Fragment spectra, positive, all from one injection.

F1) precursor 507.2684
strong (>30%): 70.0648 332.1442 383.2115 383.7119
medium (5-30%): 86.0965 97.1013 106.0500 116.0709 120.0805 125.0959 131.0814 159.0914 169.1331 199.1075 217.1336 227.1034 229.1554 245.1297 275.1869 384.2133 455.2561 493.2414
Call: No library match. Formula: undetermined. Fragments with one fitting formula: 159.0914 C10H11N2+, 125.0959 C8H13O+, 116.0709 C5H10NO2+, 106.0500 C3H8NO3+, 97.1013 C7H13+, 86.0965 C5H12N+, 70.0648 C4H8N+. Often a marker: 159.0914 (tryptophan immonium), 70.0648 (proline immonium); isomers are possible. RT = 293 s

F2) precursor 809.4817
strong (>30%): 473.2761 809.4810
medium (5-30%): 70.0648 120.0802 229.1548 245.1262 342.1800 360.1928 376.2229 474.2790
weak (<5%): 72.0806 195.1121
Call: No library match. Formula: undetermined. Fragments with one fitting formula: 70.0648 C4H8N+. RT = 449 s

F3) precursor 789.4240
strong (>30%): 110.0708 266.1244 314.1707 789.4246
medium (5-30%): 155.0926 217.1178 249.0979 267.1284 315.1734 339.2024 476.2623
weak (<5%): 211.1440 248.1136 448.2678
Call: Ion formula probably C36H57N10O10+. RT = 91 s.
Structure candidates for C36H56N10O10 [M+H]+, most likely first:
- CC(C)CC(NC(=O)C1CCCN1C(=O)C(CCC(N)=O)NC(=O)C(N)Cc1cnc[nH]1)C(=O)N1CCCC1C(=O)N1CCCC1C(=O)NC(C(=O)O)C(C)O (in silico), p=0.08
- CCC(C)C(NC(=O)C1CCCN1C(=O)C(CCC(N)=O)NC(=O)C(N)Cc1cnc[nH]1)C(=O)N1CCCC1C(=O)N1CCCC1C(=O)NC(C(=O)O)C(C)O (in silico), p=0.03
- not listed, p=0.89
Peaks:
- 110.0708 C5H8N3+
- 155.0926 C6H11N4O+
- 211.1440 C11H19N2O2+
- 249.0979 C11H13N4O3+
- 266.1244 C11H16N5O3+
- 789.4246 precursor

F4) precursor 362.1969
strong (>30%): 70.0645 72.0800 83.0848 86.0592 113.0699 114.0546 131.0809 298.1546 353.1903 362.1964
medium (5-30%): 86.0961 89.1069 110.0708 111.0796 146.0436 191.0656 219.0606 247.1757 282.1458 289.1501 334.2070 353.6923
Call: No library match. Formula: undetermined. Fragments with one fitting formula: 131.0809 C5H11N2O2+, 114.0546 C5H8NO2+, 113.0699 C5H9N2O+, 110.0708 C5H8N3+, 89.1069 C4H13N2+, 86.0961 C5H12N+, 86.0592 C4H8NO+, 83.0848 C6H11+, 72.0800 C4H10N+, 70.0645 C4H8N+. Often a marker: 70.0645 (proline immonium); isomers are possible. RT = 81 s

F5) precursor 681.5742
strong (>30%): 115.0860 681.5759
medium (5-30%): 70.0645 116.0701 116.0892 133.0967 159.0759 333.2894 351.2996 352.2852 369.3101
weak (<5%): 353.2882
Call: [M+H]+ of C40H76N2O6; a weak lead is CCCCCCCCCCCCCC(CC(=O)NC(CCCN)C(=O)O)OC(=O)CC(O)CCCCCCCC1CC1CCCCCC or something close to it. RT = 807 s.
Structure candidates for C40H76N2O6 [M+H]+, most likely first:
- CCCCCCCCCCCCCC(CC(=O)NC(CCCN)C(=O)O)OC(=O)C(O)CCCCCCCCC1CC1CCCCCC, p=0.30
- CCCCCCCCCCCCCC(CC(=O)NC(CCCN)C(=O)O)OC(=O)CC(O)CCCCCCCC1CC1CCCCCC, p=0.30
- not listed, p=0.40
Peaks:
- 70.0645 C4H8N+
- 115.0860 C5H11N2O+
- 116.0701 C5H10NO2+
- 133.0967 C5H13N2O2+
- 159.0759 C6H11N2O3+
- 333.2894 C21H37N2O+
- 351.2996 C21H39N2O2+
- 352.2852 C21H38NO3+
- 369.3101 C21H41N2O3+
- 681.5759 precursor

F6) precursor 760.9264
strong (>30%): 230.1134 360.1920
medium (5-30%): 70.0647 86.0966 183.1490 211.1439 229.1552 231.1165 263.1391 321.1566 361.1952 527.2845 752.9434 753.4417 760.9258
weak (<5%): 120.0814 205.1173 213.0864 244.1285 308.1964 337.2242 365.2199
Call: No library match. Formula: undetermined. Fragments with one fitting formula: 86.0966 C5H12N+, 70.0647 C4H8N+. Often a marker: 70.0647 (proline immonium); isomers are possible. RT = 405 s

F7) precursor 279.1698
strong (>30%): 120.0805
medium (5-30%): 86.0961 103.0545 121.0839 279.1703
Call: [M+H]+ of C15H22N2O3; a weak lead is H-Phe-Leu-OH, CC(C)CC(NC(=O)C(N)Cc1ccccc1)C(=O)O or something close to it. RT = 191 s.
Peaks:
- 86.0961 C5H12N+
- 103.0545 C8H7+
- 279.1703 precursor

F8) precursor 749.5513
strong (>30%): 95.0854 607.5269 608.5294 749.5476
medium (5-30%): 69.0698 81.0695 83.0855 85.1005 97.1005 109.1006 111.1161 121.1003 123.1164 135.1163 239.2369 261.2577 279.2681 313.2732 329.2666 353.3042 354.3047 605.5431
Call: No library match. Candidate ion formulas, none certain: C44H78O7P+ 0.09. Fragments with one fitting formula: 135.1163 C10H15+, 123.1164 C9H15+, 121.1003 C9H13+, 111.1161 C8H15+, 109.1006 C8H13+, 97.1005 C7H13+, 95.0854 C7H11+, 85.1005 C6H13+, 83.0855 C6H11+, 81.0695 C6H9+, 69.0698 C5H9+. RT = 1032 s

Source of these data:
Source: Burkholderia
Instrument: impact
Medium: LB
Time: 24 h
Extract: solid-phase extraction
Dataset: Burkholderia trimethoprim LB
Accession: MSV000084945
